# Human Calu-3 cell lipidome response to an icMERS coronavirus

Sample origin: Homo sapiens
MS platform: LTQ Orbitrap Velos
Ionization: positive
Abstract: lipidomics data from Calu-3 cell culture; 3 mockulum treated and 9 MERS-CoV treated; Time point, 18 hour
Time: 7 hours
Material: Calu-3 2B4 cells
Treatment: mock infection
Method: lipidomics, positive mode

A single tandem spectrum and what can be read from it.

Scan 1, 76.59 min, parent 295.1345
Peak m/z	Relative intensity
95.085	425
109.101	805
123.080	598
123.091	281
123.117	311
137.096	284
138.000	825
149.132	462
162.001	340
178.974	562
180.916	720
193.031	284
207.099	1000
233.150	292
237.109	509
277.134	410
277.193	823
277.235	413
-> Fragments with one fitting formula: 149.132 C11H17+, 123.117 C9H15+, 109.101 C8H13+, 95.085 C7H11+. Formula: undetermined. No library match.
